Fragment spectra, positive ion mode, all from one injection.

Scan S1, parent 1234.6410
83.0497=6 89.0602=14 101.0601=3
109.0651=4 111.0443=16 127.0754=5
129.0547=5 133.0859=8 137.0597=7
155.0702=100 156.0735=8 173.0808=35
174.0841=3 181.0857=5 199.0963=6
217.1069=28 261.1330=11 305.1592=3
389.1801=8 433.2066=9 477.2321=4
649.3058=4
Tentative composition C56H100NO28+. This ion alone may not settle the call. Retention 327 s.
Annotated peaks: 433.2066: C20H33O10+ | 389.1801: C18H29O9+ | 261.1330: C12H21O6+ | 217.1069: C10H17O5+ | 199.0963: C10H15O4+ | 181.0857: C10H13O3+ | 173.0808: C8H13O4+ | 137.0597: C8H9O2+ | 129.0547: C6H9O3+ | 127.0754: C7H11O2+ | 111.0443: C6H7O2+ | 89.0602: C4H9O2+ | 83.0497: C5H7O+

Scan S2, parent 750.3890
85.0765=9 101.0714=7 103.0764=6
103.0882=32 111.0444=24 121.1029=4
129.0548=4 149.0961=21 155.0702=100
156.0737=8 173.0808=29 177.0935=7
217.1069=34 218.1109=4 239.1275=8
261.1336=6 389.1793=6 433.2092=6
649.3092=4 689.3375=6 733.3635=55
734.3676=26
Precursor loses NH3 to 733.3635. Fragments with one fitting formula: 103.0764 C5H11O2+, 101.0714 C4H9N2O+, 85.0765 C4H9N2+. Candidate ion formulas, none certain: C40H56N5O7S+, score 0.18; C36H56N5O12+, score 0.16. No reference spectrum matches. Retention 317 s.

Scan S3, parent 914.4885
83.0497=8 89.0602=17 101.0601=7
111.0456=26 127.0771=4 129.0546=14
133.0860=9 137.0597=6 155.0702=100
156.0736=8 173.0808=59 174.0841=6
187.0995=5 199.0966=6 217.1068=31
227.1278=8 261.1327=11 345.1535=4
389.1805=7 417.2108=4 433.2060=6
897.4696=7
Fragments with one fitting formula: 111.0456 C6H7O2+, 89.0602 C4H9O2+. Formula: undetermined. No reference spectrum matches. Retention 319 s.

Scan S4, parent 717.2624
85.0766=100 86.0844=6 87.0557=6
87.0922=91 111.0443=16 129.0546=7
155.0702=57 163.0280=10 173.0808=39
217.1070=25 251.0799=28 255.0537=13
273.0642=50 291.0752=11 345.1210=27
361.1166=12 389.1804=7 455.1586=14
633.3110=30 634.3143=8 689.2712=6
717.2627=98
Fragments with one fitting formula: 87.0922 C4H11N2+, 87.0557 C3H7N2O+, 85.0766 C4H9N2+. Candidate ion formulas, none certain: C33H41N4O14+, score 0.24. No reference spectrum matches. Retention 320 s.

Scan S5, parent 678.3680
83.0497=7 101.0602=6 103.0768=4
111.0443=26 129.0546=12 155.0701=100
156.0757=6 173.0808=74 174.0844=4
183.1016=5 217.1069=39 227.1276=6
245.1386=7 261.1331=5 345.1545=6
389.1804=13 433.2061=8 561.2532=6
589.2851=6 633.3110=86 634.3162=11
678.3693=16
Precursor loses C2H7N to 633.3110. Candidate ion formulas, none certain: C32H56NO14+, score 0.41. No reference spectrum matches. Retention 319 s.

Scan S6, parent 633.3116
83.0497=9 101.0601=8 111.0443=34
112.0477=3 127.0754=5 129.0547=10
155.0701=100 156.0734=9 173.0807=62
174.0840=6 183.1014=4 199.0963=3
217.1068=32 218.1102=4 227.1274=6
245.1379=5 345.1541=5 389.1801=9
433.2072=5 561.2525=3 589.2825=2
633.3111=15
Tentative composition C30H49O14+. Retention 321 s.
Annotated peaks: 633.3111: C30H49O14+ (precursor) | 433.2072: C20H33O10+ | 389.1801: C18H29O9+ | 345.1541: C16H25O8+ | 245.1379: C12H21O5+ | 227.1274: C12H19O4+ | 217.1068: C10H17O5+ | 173.0807: C8H13O4+ | 129.0547: C6H9O3+ | 127.0754: C7H11O2+ | 111.0443: C6H7O2+ | 101.0601: C5H9O2+ | 83.0497: C5H7O+

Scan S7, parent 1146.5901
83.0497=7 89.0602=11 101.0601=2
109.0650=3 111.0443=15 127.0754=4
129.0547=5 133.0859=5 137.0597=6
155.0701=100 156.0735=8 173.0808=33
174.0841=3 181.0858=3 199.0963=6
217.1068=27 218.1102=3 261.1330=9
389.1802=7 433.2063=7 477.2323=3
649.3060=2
Likely formula C26H44O13 ([2M+NH4]+, ion C52H92NO26+). Likely class: Carboxylic acids and derivatives. This ion alone may not settle the call. Retention 328 s.
Annotated peaks: 433.2063: C20H33O10+ | 389.1802: C18H29O9+ | 261.1330: C12H21O6+ | 217.1068: C10H17O5+ | 199.0963: C10H15O4+ | 173.0808: C8H13O4+ | 137.0597: C8H9O2+ | 129.0547: C6H9O3+ | 127.0754: C7H11O2+ | 111.0443: C6H7O2+ | 89.0602: C4H9O2+ | 83.0497: C5H7O+

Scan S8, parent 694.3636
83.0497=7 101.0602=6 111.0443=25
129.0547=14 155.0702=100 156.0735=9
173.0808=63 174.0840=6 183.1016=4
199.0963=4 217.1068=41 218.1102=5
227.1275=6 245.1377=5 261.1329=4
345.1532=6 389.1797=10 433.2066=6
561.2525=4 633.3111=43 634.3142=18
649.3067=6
Tentative composition C32H56NO15+. Retention 319 s.
Annotated peaks: 649.3067: C30H49O15+ | 633.3111: C30H49O14+ | 561.2525: C26H41O13+ | 433.2066: C20H33O10+ | 389.1797: C18H29O9+ | 345.1532: C16H25O8+ | 245.1377: C12H21O5+ | 227.1275: C12H19O4+ | 217.1068: C10H17O5+ | 173.0808: C8H13O4+ | 129.0547: C6H9O3+ | 111.0443: C6H7O2+ | 101.0602: C5H9O2+ | 83.0497: C5H7O+

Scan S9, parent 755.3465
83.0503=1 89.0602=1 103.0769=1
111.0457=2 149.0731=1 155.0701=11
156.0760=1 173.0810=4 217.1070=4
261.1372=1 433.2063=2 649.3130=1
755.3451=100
Fragments with one fitting formula: 103.0769 C5H11O2+, 89.0602 C4H9O2+, 83.0503 C5H7O+. Formula: undetermined. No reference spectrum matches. Retention 317 s.

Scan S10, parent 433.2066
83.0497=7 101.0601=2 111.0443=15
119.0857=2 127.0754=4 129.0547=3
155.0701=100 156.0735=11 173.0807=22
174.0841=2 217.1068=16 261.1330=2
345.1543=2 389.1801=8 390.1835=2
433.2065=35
[M+H]+ of C20H32O10; best candidate, uncertain: 1,4,7,14,17,20-hexaoxacyclohexacosane-8,13,21,26-tetrone, O=C1CCCCC(=O)OCCOCCOC(=O)CCCCC(=O)OCCOCCO1. Retention 322 s.
Possible structures for C20H32O10 [M+H]+ (probability): 1,4,7,14,17,20-hexaoxacyclohexacosane-8,13,21,26-tetrone, O=C1CCCCC(=O)OCCOCCOC(=O)CCCCC(=O)OCCOCCO1 0.67 | none of these 0.33
Annotated peaks: 433.2065: C20H33O10+ (precursor) | 389.1801: C18H29O9+ | 217.1068: C10H17O5+ | 173.0807: C8H13O4+ | 127.0754: C7H11O2+ | 111.0443: C6H7O2+ | 83.0497: C5H7O+

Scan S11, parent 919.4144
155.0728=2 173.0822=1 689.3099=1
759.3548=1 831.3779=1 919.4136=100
Tentative composition C41H68NaO21+. This ion alone may not settle the call. Retention 316 s.

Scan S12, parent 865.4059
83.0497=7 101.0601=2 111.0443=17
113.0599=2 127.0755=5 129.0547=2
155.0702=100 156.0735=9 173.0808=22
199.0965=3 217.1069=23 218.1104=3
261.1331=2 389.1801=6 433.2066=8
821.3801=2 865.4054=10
Tentative composition C40H65O20+. Retention 328 s.
Annotated peaks: 865.4054: C40H65O20+ (precursor) | 433.2066: C20H33O10+ | 389.1801: C18H29O9+ | 217.1069: C10H17O5+ | 173.0808: C8H13O4+ | 127.0755: C7H11O2+ | 111.0443: C6H7O2+ | 83.0497: C5H7O+

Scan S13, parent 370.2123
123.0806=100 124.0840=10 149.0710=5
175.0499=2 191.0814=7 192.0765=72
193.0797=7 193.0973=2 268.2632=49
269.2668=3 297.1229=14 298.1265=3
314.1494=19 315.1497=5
Likely formula C21H27N3O3 ([M+H]+, ion C21H28N3O3+). Retention 325 s.
Annotated peaks: 314.1494: C17H20N3O3+ | 297.1229: C17H17N2O3+ | 192.0765: C9H10N3O2+ | 191.0814: C10H11N2O2+ | 149.0710: C8H9N2O+ | 123.0806: C8H11O+

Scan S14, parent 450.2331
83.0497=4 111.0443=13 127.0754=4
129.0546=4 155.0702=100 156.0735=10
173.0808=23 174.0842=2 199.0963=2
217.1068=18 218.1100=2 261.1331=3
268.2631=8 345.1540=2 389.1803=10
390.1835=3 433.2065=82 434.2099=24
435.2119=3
[M+NH4]+ of C20H32O10, probably 1,4,7,14,17,20-hexaoxacyclohexacosane-8,13,21,26-tetrone, O=C1CCCCC(=O)OCCOCCOC(=O)CCCCC(=O)OCCOCCO1. Retention 318 s.
Possible structures for C20H32O10 [M+NH4]+ (probability): 1,4,7,14,17,20-hexaoxacyclohexacosane-8,13,21,26-tetrone, O=C1CCCCC(=O)OCCOCCOC(=O)CCCCC(=O)OCCOCCO1 0.74 | none of these 0.26
Annotated peaks: 433.2065: C20H33O10+ | 389.1803: C18H29O9+ | 217.1068: C10H17O5+ | 173.0808: C8H13O4+ | 111.0443: C6H7O2+ | 83.0497: C5H7O+

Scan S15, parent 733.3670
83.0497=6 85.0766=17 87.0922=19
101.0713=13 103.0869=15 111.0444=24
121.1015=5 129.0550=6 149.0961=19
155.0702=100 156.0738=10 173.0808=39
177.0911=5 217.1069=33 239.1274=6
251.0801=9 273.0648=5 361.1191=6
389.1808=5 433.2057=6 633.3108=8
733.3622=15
Fragments with one fitting formula: 103.0869 C4H11N2O+, 101.0713 C4H9N2O+, 87.0922 C4H11N2+, 85.0766 C4H9N2+. Formula: undetermined. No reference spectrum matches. Retention 318 s.

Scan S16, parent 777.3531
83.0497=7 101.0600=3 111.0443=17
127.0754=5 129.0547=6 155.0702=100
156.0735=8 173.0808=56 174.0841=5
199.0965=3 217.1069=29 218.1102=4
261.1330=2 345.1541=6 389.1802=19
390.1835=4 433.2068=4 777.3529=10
Likely formula C18H28O9 ([2M+H]+, ion C36H57O18+). This ion alone may not settle the call. Retention 329 s.
Annotated peaks: 777.3529: C36H57O18+ (precursor) | 433.2068: C20H33O10+ | 389.1802: C18H29O9+ | 345.1541: C16H25O8+ | 217.1069: C10H17O5+ | 173.0808: C8H13O4+ | 129.0547: C6H9O3+ | 127.0754: C7H11O2+ | 111.0443: C6H7O2+ | 83.0497: C5H7O+

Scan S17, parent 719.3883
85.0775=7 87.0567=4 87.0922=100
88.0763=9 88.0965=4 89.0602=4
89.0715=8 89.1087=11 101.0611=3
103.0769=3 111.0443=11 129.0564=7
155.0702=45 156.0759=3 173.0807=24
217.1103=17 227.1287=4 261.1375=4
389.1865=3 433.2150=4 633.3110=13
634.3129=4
Fragments with one fitting formula: 89.1087 C4H13N2+, 89.0715 C3H9N2O+, 88.0763 C4H10NO+, 87.0922 C4H11N2+. Formula: undetermined. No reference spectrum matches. Retention 323 s.

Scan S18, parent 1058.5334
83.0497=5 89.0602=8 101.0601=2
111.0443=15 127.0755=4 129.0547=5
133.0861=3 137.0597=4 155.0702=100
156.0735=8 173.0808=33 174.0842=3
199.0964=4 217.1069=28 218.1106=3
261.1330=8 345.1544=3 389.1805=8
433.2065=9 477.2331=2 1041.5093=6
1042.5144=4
Tentative composition C48H84NO24+. Retention 330 s.
Annotated peaks: 1041.5093: C48H81O24+ | 433.2065: C20H33O10+ | 389.1805: C18H29O9+ | 261.1330: C12H21O6+ | 217.1069: C10H17O5+ | 199.0964: C10H15O4+ | 173.0808: C8H13O4+ | 137.0597: C8H9O2+ | 129.0547: C6H9O3+ | 127.0755: C7H11O2+ | 111.0443: C6H7O2+ | 89.0602: C4H9O2+ | 83.0497: C5H7O+

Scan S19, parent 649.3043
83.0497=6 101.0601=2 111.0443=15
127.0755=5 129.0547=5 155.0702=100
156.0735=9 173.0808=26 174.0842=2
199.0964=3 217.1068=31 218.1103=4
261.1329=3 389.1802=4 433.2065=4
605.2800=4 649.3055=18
Tentative composition C30H49O15+. Retention 330 s.
Possible structures for C30H48O15 [M+H]+ (probability): O=C1CCCCC(=O)OCCOCCOC(=O)CCCCC(=O)OCCOCCOC(=O)CCCCC(=O)OCCOCCO1 (in silico) 0.22 | none of these 0.78
Annotated peaks: 649.3055: C30H49O15+ (precursor) | 605.2800: C28H45O14+ | 389.1802: C18H29O9+ | 217.1068: C10H17O5+ | 173.0808: C8H13O4+ | 129.0547: C6H9O3+ | 127.0755: C7H11O2+ | 111.0443: C6H7O2+ | 83.0497: C5H7O+

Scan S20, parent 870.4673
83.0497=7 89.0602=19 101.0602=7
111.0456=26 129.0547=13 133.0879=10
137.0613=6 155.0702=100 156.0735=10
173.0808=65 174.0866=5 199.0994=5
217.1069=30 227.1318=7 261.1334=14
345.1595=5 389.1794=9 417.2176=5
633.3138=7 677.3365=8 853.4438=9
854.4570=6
Fragments with one fitting formula: 137.0613 C8H9O2+, 111.0456 C6H7O2+, 89.0602 C4H9O2+. Formula: undetermined. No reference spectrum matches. Retention 321 s.

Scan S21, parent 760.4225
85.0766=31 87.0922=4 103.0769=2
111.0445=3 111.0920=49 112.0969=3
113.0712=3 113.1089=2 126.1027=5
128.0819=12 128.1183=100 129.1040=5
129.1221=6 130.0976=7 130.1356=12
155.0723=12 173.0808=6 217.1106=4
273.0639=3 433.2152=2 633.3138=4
Fragments with one fitting formula: 111.0920 C6H11N2+, 85.0766 C4H9N2+. Formula: undetermined. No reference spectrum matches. Retention 319 s.

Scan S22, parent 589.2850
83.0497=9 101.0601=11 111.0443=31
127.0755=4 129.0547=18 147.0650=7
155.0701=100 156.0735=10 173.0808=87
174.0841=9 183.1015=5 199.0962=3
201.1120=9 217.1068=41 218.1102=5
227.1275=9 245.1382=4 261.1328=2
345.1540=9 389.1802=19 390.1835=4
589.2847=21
Tentative composition C28H45O13+. Retention 322 s.
Annotated peaks: 589.2847: C28H45O13+ (precursor) | 389.1802: C18H29O9+ | 345.1540: C16H25O8+ | 227.1275: C12H19O4+ | 217.1068: C10H17O5+ | 201.1120: C10H17O4+ | 183.1015: C10H15O3+ | 173.0808: C8H13O4+ | 147.0650: C6H11O4+ | 129.0547: C6H9O3+ | 127.0755: C7H11O2+ | 111.0443: C6H7O2+ | 101.0601: C5H9O2+ | 83.0497: C5H7O+

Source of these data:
Species: Homo sapiens
Mass spectrometer: Q Exactive
Study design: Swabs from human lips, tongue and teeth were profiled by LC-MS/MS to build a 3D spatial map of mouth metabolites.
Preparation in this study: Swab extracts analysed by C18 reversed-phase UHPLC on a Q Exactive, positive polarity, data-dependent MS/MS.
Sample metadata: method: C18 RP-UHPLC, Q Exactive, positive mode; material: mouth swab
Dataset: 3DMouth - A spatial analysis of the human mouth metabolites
Tags: Human, Swab, Mouth, Teeth
